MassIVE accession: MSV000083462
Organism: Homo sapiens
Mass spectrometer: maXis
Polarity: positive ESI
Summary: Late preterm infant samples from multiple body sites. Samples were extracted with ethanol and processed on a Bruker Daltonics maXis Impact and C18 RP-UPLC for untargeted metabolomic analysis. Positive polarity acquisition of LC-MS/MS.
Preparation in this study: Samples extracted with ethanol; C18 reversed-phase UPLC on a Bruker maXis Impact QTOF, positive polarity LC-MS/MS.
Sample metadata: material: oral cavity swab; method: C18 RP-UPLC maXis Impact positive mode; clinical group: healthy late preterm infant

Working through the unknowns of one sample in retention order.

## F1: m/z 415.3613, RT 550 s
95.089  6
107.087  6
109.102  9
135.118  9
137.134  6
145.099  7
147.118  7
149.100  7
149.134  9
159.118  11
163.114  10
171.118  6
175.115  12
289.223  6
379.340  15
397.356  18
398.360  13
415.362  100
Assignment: The ion is C28H47O2+. A better scan would help confirm this.

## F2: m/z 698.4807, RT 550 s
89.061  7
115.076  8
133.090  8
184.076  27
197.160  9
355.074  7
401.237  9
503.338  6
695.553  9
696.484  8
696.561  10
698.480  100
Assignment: Tentative composition C38H69NO8P+.

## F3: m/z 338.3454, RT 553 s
69.072  55
81.072  41 "C6H9+"
83.087  82 "C6H11+"
95.087  68 "C7H11+"
97.066  57 "C6H9O+"
97.103  100 "C7H13+"
100.077  71 "C5H10NO+"
107.087  43 "C8H11+"
109.102  44 "C8H13+"
111.082  52 "C7H11O+"
114.092  70 "C6H12NO+"
121.103  70 "C9H13+"
125.097  50 "C8H13O+"
128.109  45 "C7H14NO+"
135.118  74 "C10H15+"
149.134  48 "C11H17+ loss of C11H27NO"
321.319  43 "C22H41O+ loss of NH3"
338.345  76 "C22H44NO+ (precursor)"
Assignment: C22H44NO+; most likely C22H43NO as [M+H]+. No structure assigned. Likely class: Fatty Acyls. Confidence 0.96.

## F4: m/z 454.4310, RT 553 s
85.102  3
93.073  5
121.102  6 "C9H13+"
138.129  51 "C9H16N+"
139.131  5
149.060  5
166.125  36
167.129  4
184.135  77 "C10H18NO2+"
185.140  10
268.301  20 "C18H38N+ loss of C10H18O3"
270.319  100 "C18H40N+ loss of C10H16O3"
271.321  17
408.424  29 "C27H54NO+ loss of CH2O2"
409.428  8
436.420  28 "C28H54NO2+ loss of H2O"
437.420  11
452.522  5
Assignment: Tentatively 10-(octadecylamino)-10-oxodecanoic acid, CCCCCCCCCCCCCCCCCCNC(=O)CCCCCCCCC(=O)O or a related isomer (C28H55NO3, [M+H]+). Likely class: Fatty Acyls. A better scan would help confirm this. Confidence 0.58.
Chance of each structure for C28H55NO3 [M+H]+: 10-(octadecylamino)-10-oxodecanoic acid, CCCCCCCCCCCCCCCCCCNC(=O)CCCCCCCCC(=O)O 58%; other 42%

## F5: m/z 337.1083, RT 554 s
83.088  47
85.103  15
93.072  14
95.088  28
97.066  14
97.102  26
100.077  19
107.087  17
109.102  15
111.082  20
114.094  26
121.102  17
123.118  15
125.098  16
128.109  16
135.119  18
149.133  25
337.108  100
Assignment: Tentative composition C18H18NaO5+. A better scan would help confirm this.

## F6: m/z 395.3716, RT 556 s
81.072  28 "C6H9+"
95.087  26 "C7H11+"
105.072  29
109.103  22
117.072  17
119.087  17 "C9H11+"
123.119  17
131.087  37 "C10H11+"
133.103  52 "C10H13+"
145.103  100 "C11H13+"
147.119  52 "C11H15+"
157.103  26 "C12H13+"
159.119  93 "C12H15+"
161.133  20 "C12H17+"
173.134  24 "C13H17+"
199.150  27 "C15H19+ loss of C14H28"
213.166  20 "C16H21+ loss of C13H26"
395.372  66 "C29H47+ (precursor)"
Assignment: Tentative composition C29H47+. Likely class: Steroids and steroid derivatives. A better scan would help confirm this. Confidence 0.84.
Chance of each structure: Ikshusterol, CCC(CCC(C)C1CCC2C3C(O)C=C4CC(O)CCC4(C)C3CCC12C)C(C)C as [M+H-2H2O]+ 13%; Stigmast-4-ene-3,6-diol, CCC(CCC(C)C1CCC2C3CC(O)C4=CC(O)CCC4(C)C3CCC12C)C(C)C as [M+H-2H2O]+ 3%; CCC(CCC(C)C1CCC2C3C=CC4=CC=CCC4(C)C3CCC12C)C(C)C as [M+H]+ 3%; other 81%

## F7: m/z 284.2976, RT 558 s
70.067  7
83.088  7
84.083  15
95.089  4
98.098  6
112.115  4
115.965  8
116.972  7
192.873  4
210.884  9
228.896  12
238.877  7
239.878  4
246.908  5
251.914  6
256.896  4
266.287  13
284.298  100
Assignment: C18H38NO+; most likely C18H37NO as [M+H]+. No structure assigned.

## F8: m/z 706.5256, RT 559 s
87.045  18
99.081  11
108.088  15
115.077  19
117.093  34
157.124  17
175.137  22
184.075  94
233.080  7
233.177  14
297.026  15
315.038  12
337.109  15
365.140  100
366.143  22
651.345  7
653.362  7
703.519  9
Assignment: By mass alone: 115.077 C6H11O2+, 87.045 C4H7O2+.

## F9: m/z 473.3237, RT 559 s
249.070  31
305.132  63 "C17H22O3P+ loss of C12H24"
306.135  11
337.112  6
361.196  100 "C21H30O3P+ loss of C8H16"
362.201  30
417.260  18 "C25H38O3P+ loss of C4H8"
418.265  10
471.373  3
473.327  8
Assignment: C29H46O3P+; most likely C29H45O3P as [M+H]+. No structure assigned. Likely class: Benzene and substituted derivatives. A better scan would help confirm this. Confidence 0.76.
Chance of each structure for C29H45O3P [M+H]+: CC(C)(C)c1ccc(OP(C)(=O)Oc2ccc(C(C)(C)C)cc2C(C)(C)C)c(C(C)(C)C)c1 18%; bis(2,4-ditert-butylphenyl) methyl phosphite, COP(Oc1ccc(C(C)(C)C)cc1C(C)(C)C)Oc1ccc(C(C)(C)C)cc1C(C)(C)C 10%; Cc1cc(C(C)(C)C)c(OP(O)Oc2ccc(C(C)(C)C)cc2C(C)(C)C)c(C(C)(C)C)c1 8%; other 64%

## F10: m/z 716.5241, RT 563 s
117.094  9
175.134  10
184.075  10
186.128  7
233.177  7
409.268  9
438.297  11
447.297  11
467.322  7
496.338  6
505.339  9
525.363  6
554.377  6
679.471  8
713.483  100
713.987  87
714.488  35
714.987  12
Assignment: Tentative composition C39H75NO8P+. A better scan would help confirm this. Much of the strong signal is not assigned to this ion.

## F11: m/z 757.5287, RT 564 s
117.093  4 "C6H13O2+"
157.106  2
157.123  2 "C9H17O2+"
175.134  3 "C9H19O3+"
184.076  14 "C12H10NO+"
186.124  3 "C11H17NNa+"
233.175  3
313.201  2
337.108  2
389.254  5
447.298  3
505.339  5
563.383  3
621.424  4
679.468  3
737.507  2
755.569  3
757.528  100 "C42H75N2NaO6P+ (precursor)"
Assignment: Tentative composition C42H75N2NaO6P+. Another ion of the same compound would help confirm this. Confidence 0.86.

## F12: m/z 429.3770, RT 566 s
81.071  5 "C6H9+"
95.087  7 "C7H11+"
107.086  4 "C8H11+"
109.103  5 "C8H13+"
133.103  4 "C10H13+"
135.119  6 "C10H15+"
145.103  5 "C11H13+"
147.117  4 "C11H15+"
157.103  5
159.118  8 "C12H15+"
161.096  5 "C11H13O+"
173.134  5 "C13H17+"
175.113  14 "C12H15O+"
253.197  4
393.355  9 "C29H45+ loss of 2 H2O"
411.366  20 "C29H47O+ loss of H2O"
412.368  6
429.377  100 "C29H49O2+ (precursor)"
Assignment: Tentatively CCC(CCC(C)C1CCC2C3C(=O)C=C4CC(O)CCC4(C)C3CCC12C)C(C)C or a related isomer (C29H48O2, [M+H]+). Likely class: Steroids and steroid derivatives. Confidence 0.51.
Chance of each structure for C29H48O2 [M+H]+: CCC(CCC(C)C1CCC2C3C(=O)C=C4CC(O)CCC4(C)C3CCC12C)C(C)C 35%; CCC(CCC(C)C1CCC2C3C(C=O)=C4CC(O)CCC4(C)C3CCC12C)C(C)C 7%; Stigmastane-3,6-dione, CCC(CCC(C)C1CCC2C3CC(=O)C4CC(=O)CCC4(C)C3CCC12C)C(C)C 5%; other 53%

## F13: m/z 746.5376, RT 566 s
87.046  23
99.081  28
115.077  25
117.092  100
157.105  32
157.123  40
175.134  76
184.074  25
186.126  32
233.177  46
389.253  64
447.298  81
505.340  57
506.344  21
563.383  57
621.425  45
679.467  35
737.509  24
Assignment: By mass alone: 115.077 C6H11O2+, 87.046 C4H7O2+. Candidate ion formulas, none certain: C40H76NO11+, score 0.10.

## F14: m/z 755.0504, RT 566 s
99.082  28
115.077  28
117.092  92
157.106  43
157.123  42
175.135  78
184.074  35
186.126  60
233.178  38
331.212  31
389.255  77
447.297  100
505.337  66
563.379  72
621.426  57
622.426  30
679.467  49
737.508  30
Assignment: By mass alone: 115.077 C6H11O2+.

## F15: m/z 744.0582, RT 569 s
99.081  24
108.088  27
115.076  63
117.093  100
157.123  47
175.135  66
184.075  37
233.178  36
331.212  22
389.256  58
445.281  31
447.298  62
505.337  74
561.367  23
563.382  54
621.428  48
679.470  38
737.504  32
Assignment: By mass alone: 117.093 C6H13O2+.

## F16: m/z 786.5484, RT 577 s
117.092  5 "C6H13O2+"
157.106  3
157.124  2 "C9H17O2+"
175.134  3 "C9H19O3+"
184.075  11
186.126  4
233.175  3 "C12H25O4+"
313.200  2
331.213  2
389.253  4
447.296  6
505.339  5
563.382  5
621.420  5
622.425  2
679.469  2
737.510  3
786.550  100 "C44H78NNaO7P+ (precursor)"
Assignment: Tentative composition C44H78NNaO7P+. Another ion of the same compound would help confirm this. Confidence 0.75.

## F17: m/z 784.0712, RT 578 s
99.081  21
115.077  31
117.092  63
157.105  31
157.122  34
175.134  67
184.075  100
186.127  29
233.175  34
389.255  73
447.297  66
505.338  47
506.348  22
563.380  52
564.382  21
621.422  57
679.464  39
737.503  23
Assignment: By mass alone: 115.077 C6H11O2+.

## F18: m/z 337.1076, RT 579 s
69.072  3
135.117  4 "C10H15+"
337.108  100 "C18H18NaO5+ (precursor)"
Assignment: Tentative composition C18H18NaO5+. A better scan would help confirm this. Confidence 0.70.

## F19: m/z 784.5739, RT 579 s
117.092  100 "C6H13O2+"
157.104  25 "C9H17S+"
157.124  36 "C9H17O2+"
175.134  71 "C9H19O3+"
184.075  74
186.126  37
233.176  37
331.214  24
371.242  24
389.253  83 "C24H37O2S+"
447.297  98 "C27H43O3S+"
448.298  24
505.340  100
563.382  96
564.385  29
621.429  70
679.468  63
737.512  50
Assignment: Tentative composition C44H83NO6PS+. A better scan would help confirm this. Confidence 0.57.

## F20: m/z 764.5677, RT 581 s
87.046  34
99.082  30 "C6H11O+"
101.097  13 "C6H13O+"
108.088  64
115.077  54 "C6H11O2+"
117.092  100 "C6H13O2+"
137.108  31
157.122  37 "C9H17O2+"
159.141  8
166.128  20
173.118  10 "C9H17O3+"
175.134  87 "C9H19O3+"
184.075  60
195.149  10
233.177  31 "C12H25O4+"
291.219  10
367.274  14
425.311  9
Assignment: Tentatively the lipid PC O-36:6 (C44H78NO7P, [M+H]+). A better scan would help confirm this. Confidence 0.63.

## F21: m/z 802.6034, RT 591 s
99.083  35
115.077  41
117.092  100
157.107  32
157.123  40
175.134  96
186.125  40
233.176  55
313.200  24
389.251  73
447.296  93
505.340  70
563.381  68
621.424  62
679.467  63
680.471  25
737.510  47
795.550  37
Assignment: Not annotated.

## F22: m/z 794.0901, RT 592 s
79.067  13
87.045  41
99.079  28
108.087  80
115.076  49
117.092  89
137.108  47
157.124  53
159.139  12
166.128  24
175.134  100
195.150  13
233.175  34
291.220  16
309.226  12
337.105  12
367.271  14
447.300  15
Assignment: By mass alone: 137.108 C8H13N2+, 87.045 C4H7O2+.

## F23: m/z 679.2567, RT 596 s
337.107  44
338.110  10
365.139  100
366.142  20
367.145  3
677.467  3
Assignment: Candidate ion formulas, none certain: C31H44NaO15+, score 0.10.

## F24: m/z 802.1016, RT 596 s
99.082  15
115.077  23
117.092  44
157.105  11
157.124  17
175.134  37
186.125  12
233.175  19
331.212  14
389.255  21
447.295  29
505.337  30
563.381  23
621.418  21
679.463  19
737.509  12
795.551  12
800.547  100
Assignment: By mass alone: 99.082 C6H11O+.

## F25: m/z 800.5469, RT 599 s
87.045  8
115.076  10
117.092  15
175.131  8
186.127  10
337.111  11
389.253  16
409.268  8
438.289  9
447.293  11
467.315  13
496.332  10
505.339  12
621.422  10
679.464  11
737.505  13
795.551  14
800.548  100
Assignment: By mass alone: 87.045 C4H7O2+.
